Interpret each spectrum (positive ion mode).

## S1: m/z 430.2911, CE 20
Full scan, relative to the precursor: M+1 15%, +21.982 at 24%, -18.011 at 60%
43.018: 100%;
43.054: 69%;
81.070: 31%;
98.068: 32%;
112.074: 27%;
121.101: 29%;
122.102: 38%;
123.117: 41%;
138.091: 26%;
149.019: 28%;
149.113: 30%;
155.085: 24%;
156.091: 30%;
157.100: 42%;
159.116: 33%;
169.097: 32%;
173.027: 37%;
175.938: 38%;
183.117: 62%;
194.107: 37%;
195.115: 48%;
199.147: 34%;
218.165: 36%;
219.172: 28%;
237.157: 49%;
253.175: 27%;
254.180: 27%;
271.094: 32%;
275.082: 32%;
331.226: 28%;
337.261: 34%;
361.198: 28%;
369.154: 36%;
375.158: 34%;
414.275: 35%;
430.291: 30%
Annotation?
Ion formula probably C26H40NO4+. Eluted at 633 s.

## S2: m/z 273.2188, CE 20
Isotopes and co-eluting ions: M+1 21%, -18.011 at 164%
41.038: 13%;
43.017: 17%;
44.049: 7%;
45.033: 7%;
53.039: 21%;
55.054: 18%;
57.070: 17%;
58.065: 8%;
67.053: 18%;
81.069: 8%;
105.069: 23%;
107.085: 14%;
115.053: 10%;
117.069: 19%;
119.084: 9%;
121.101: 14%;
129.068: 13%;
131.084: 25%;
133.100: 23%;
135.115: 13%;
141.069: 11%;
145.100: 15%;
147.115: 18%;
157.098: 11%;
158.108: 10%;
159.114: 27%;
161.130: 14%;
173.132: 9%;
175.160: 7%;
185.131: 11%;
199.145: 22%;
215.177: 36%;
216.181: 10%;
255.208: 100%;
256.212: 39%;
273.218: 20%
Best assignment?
Ion C19H29O+, likely [M+H]+ of C19H28O; structure open. Confidence 0.85. Eluted at 642 s.
Peaks:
41.038 = C3H5+
43.017 = C2H3O+
45.033 = C2H5O+
53.039 = C4H5+
55.054 = C4H7+
57.070 = C4H9+
67.053 = C5H7+
81.069 = C6H9+ (loss of C13H20O)
105.069 = C8H9+ (loss of C11H20O)
107.085 = C8H11+ (loss of C11H18O)
115.053 = C9H7+ (loss of C10H22O)
117.069 = C9H9+ (loss of C10H20O)
119.084 = C9H11+ (loss of C10H18O)
121.101 = C9H13+ (loss of C10H16O)
131.084 = C10H11+ (loss of C9H18O)
133.100 = C10H13+ (loss of C9H16O)
135.115 = C10H15+ (loss of C9H14O)
141.069 = C11H9+ (loss of C8H20O)
145.100 = C11H13+ (loss of C8H16O)
158.108 = C12H14+•
161.130 = C12H17+ (loss of C7H12O)
173.132 = C13H17+ (loss of C6H12O)
185.131 = C14H17+ (loss of C5H12O)
215.177 = C16H23+ (loss of C3H6O)
255.208 = C19H27+ (loss of H2O)
273.218 = C19H29O+ (precursor)

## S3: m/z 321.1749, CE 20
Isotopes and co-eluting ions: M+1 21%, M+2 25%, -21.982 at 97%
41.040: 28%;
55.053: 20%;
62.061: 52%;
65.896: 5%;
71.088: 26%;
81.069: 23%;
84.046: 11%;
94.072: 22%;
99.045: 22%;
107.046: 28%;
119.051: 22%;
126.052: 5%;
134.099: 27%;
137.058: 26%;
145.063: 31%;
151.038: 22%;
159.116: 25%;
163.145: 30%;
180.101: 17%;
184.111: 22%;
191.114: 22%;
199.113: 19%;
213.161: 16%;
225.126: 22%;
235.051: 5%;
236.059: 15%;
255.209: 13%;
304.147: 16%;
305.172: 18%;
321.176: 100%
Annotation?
Ion formula probably C15H26N2NaO4+. Another ion of the same compound would help confirm this. Eluted at 642 s.

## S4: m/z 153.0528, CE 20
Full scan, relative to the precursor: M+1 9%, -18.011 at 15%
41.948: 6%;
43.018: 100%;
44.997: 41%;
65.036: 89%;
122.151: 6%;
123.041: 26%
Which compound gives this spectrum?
Ion formula probably C8H9O3+. Confidence 0.66. Eluted at 648 s.
Peaks:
43.018 = C2H3O+ (loss of C6H6O2)
44.997 = CHO2+ (loss of C7H8O)

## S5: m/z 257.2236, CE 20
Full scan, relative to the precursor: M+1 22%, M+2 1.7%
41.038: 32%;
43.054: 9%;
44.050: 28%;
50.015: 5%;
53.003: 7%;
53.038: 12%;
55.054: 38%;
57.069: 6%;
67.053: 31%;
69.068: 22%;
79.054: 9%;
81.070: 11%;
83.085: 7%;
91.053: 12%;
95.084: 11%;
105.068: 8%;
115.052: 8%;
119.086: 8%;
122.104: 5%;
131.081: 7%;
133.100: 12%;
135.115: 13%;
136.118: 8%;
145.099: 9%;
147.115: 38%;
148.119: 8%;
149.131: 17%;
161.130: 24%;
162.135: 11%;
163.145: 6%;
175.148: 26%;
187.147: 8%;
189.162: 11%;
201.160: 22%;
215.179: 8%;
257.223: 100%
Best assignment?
Ion formula probably C19H29+. Confidence 0.79. Eluted at 624 s.
Peaks:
41.038 = C3H5+
43.054 = C3H7+
50.015 = C4H2+•
53.038 = C4H5+
55.054 = C4H7+
57.069 = C4H9+
67.053 = C5H7+ (loss of C14H22)
79.054 = C6H7+ (loss of C13H22)
81.070 = C6H9+ (loss of C13H20)
83.085 = C6H11+ (loss of C13H18)
91.053 = C7H7+ (loss of C12H22)
95.084 = C7H11+ (loss of C12H18)
115.052 = C9H7+ (loss of C10H22)
133.100 = C10H13+ (loss of C9H16)
135.115 = C10H15+ (loss of C9H14)
145.099 = C11H13+ (loss of C8H16)
147.115 = C11H15+ (loss of C8H14)
149.131 = C11H17+ (loss of C8H12)
161.130 = C12H17+ (loss of C7H12)
187.147 = C14H19+ (loss of C5H10)
189.162 = C14H21+ (loss of C5H8)
215.179 = C16H23+ (loss of C3H6)
257.223 = C19H29+ (precursor)

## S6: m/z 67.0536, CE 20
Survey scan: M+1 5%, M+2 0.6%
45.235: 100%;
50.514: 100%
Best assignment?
Ion formula probably C5H7+. May be an in-source fragment. Some main peaks are unassigned, so the spectrum may be mixed. Eluted at 630 s.

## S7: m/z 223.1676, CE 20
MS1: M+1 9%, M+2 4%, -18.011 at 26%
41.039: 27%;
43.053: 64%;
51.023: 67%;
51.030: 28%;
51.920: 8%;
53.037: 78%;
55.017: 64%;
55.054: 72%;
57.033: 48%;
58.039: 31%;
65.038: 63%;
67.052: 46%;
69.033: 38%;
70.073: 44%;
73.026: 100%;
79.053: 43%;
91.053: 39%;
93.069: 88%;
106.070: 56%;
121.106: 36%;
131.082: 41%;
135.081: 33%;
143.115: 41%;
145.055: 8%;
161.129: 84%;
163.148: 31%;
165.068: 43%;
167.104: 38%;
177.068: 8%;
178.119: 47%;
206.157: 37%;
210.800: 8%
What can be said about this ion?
Ion formula probably C14H23O2+. Eluted at 629 s.

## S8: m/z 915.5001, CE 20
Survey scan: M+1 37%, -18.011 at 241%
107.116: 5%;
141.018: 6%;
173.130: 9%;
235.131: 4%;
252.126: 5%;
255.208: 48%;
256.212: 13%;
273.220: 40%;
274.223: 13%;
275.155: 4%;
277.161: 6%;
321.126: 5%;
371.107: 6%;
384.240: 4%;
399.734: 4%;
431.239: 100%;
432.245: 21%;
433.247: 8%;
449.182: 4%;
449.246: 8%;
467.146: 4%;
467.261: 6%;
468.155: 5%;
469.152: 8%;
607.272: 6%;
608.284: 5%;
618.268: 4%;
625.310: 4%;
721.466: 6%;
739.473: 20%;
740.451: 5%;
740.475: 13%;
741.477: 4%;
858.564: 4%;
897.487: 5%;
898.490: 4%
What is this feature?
Precursor loses C6H8O6 to 739.473. Fragments with one fitting formula: 141.018 C6H5O4+. No confident formula. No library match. Eluted at 651 s.

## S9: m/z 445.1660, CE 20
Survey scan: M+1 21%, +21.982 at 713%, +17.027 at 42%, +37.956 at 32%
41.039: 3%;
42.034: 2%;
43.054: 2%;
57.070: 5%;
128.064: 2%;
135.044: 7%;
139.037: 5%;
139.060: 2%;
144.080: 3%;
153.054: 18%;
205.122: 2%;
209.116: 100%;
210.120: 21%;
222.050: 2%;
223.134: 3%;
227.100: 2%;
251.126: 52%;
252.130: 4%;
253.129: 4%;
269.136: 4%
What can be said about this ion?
Ion formula probably C20H29O11+. A better scan would help confirm this. Confidence 0.72. Eluted at 651 s.
Peaks:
57.070 = C4H9+
135.044 = C8H7O2+
139.037 = C7H7O3+
153.054 = C8H9O3+
209.116 = C12H17O3+
251.126 = C14H19O4+ (loss of C6H10O7)

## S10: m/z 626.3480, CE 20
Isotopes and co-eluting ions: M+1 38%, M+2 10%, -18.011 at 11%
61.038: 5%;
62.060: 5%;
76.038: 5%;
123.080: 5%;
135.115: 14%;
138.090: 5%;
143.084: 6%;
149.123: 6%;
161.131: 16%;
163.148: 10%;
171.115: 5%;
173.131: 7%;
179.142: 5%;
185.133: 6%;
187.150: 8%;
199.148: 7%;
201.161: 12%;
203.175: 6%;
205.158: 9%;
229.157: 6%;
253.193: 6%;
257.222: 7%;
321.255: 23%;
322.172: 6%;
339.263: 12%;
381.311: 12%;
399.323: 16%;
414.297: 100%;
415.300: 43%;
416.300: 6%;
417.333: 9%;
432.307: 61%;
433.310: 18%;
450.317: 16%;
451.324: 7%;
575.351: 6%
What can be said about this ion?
Ion C32H52NO11+, likely [M+H]+ of C32H51NO11; structure open. Likely class: Steroids and steroid derivatives. Confidence 0.88. Eluted at 626 s.
Peaks:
62.060 = C2H8NO+
76.038 = C2H6NO2+
123.080 = C8H11O+
135.115 = C10H15+
138.090 = C8H12NO+
143.084 = C11H11+
161.131 = C12H17+
163.148 = C12H19+
171.115 = C13H15+
173.131 = C13H17+
179.142 = C12H19O+
229.157 = C16H21O+
253.193 = C19H25+
321.255 = C24H33+
381.311 = C27H41O+
399.323 = C27H43O2+
414.297 = C26H40NO3+
417.333 = C27H45O3+
432.307 = C26H42NO4+ (loss of C6H10O7)
450.317 = C26H44NO5+ (loss of C6H8O6)
451.324 = C23H47O8+ (loss of C9H5NO3)
Possible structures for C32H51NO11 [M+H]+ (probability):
Glycochenodeoxycholic acid 3-glucuronide, CC(CCC(=O)NCC(=O)O)C1CCC2C3C(O)CC4CC(OC5OC(C(=O)O)C(O)C(O)C5O)CCC4(C)C3CCC12C 0.14
CC(CCC(=O)NCC(=O)O)C1CCC2C3CCC4CC(OC5OC(C(=O)O)C(O)C(O)C5O)CCC4(C)C3CC(O)C12C (in silico) 0.08
other 0.78

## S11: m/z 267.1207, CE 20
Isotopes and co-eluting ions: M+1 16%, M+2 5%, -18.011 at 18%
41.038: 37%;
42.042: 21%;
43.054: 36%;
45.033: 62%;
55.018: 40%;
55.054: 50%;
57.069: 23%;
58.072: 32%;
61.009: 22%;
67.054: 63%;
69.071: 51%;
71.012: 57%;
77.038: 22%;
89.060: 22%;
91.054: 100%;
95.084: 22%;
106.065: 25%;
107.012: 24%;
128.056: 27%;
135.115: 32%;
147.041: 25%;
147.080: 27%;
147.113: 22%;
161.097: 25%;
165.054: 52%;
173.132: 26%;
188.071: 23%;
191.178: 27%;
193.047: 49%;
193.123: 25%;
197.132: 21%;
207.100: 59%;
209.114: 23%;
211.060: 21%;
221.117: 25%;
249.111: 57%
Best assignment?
Ion formula probably C14H19O5+. Confidence 0.83. Eluted at 628 s.
Peaks:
41.038 = C3H5+
43.054 = C3H7+
45.033 = C2H5O+
55.018 = C3H3O+
55.054 = C4H7+
57.069 = C4H9+
67.054 = C5H7+
71.012 = C3H3O2+ (loss of C11H16O3)
77.038 = C6H5+ (loss of C8H14O5)
89.060 = C4H9O2+ (loss of C10H10O3)
91.054 = C7H7+ (loss of C7H12O5)
95.084 = C7H11+ (loss of C7H8O5)
135.115 = C10H15+ (loss of C4H4O5)
147.080 = C10H11O+ (loss of C4H8O4)
165.054 = C9H9O3+ (loss of C5H10O2)
193.047 = C10H9O4+ (loss of C4H10O)
207.100 = C12H15O3+ (loss of C2H4O2)
249.111 = C14H17O4+ (loss of H2O)

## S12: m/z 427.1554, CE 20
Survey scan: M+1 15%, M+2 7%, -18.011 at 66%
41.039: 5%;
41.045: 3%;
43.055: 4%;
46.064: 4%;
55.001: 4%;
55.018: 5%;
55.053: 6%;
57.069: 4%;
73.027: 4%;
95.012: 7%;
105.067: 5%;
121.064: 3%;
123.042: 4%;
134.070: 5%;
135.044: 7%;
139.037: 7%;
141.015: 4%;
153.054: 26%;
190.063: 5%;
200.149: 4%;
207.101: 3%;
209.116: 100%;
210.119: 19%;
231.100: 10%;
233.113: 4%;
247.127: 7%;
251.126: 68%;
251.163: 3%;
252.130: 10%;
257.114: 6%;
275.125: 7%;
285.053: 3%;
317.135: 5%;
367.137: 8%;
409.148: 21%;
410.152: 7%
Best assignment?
Ion formula probably C20H27O10+. A better scan would help confirm this. Confidence 0.85. Eluted at 651 s.
Peaks:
41.039 = C3H5+
43.055 = C3H7+
55.018 = C3H3O+
55.053 = C4H7+
57.069 = C4H9+
73.027 = C3H5O2+
95.012 = C5H3O2+
135.044 = C8H7O2+
153.054 = C8H9O3+
209.116 = C12H17O3+
231.100 = C14H15O3+ (loss of C6H12O7)
251.126 = C14H19O4+ (loss of C6H8O6)
409.148 = C20H25O9+ (loss of H2O)

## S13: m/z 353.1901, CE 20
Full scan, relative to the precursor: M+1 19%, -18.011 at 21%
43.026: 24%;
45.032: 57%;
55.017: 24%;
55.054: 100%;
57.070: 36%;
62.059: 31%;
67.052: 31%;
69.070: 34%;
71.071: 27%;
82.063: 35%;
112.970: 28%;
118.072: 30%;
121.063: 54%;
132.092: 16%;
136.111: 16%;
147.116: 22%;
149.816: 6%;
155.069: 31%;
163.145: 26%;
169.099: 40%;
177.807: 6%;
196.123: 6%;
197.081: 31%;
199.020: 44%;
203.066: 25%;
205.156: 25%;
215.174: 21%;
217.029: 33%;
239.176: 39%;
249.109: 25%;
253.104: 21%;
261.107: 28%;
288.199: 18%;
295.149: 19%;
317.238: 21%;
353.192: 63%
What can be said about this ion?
Ion formula probably C17H30NaO6+. Confidence 0.57. Eluted at 622 s.
Peaks:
45.032 = C2H5O+
55.017 = C3H3O+
55.054 = C4H7+
57.070 = C4H9+
121.063 = C8H9O+
132.092 = C10H12+•
147.116 = C11H15+
155.069 = C8H11O3+ (loss of C9H19NaO3)
199.020 = C6H8NaO6+ (loss of C11H22)
205.156 = C12H22NaO+ (loss of C5H8O5)
249.109 = C12H18NaO4+ (loss of C5H12O2)
295.149 = C14H24NaO5+ (loss of C3H6O)
353.192 = C17H30NaO6+ (precursor)

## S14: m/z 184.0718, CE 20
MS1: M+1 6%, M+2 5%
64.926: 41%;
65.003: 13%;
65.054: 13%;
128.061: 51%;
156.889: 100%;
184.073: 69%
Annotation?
Composition C5H15NO4P+; not identified further. May be an in-source fragment. Some main peaks are unassigned, so the spectrum may be mixed. Eluted at 630 s.

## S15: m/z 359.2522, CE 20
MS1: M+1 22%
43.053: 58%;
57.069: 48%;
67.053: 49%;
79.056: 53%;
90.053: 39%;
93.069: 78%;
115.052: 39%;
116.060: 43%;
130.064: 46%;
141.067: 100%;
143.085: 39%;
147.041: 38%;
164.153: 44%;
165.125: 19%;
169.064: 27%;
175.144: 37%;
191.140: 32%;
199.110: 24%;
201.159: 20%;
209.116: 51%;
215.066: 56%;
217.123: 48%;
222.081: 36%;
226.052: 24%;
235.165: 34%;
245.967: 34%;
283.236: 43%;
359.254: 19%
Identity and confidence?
Ion formula probably C21H36NaO3+. Eluted at 630 s.

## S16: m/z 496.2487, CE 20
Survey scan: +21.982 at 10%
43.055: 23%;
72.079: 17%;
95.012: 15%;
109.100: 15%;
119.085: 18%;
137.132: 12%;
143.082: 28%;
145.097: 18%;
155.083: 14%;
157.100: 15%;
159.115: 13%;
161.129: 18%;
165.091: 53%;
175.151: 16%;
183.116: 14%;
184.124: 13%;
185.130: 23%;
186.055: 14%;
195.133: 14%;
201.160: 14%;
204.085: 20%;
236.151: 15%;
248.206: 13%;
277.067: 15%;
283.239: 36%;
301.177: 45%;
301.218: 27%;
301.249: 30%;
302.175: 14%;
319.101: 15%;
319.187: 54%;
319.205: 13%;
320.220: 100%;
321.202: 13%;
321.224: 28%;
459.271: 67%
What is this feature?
Precursor loses C6H8O6 to 320.220. Fragments with one fitting formula: 159.115 C12H15+, 157.100 C12H13+, 137.132 C10H17+, 119.085 C9H11+, 109.100 C8H13+, 95.012 C5H3O2+. No confident formula. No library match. Eluted at 628 s.

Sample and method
Source: Homo sapiens
Instrument: Bruker TIMS tof MS
Preparation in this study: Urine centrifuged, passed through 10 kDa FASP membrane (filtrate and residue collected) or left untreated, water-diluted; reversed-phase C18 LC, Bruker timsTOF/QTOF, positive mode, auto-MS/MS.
Sample: material: urine; extract: FASP residue (concentrate); chromatography: Reversed phase; Bruker Intensity Solo 1.8 C18-2 (2.1 × 100 mm 1.8 μm 90 Å)
Study: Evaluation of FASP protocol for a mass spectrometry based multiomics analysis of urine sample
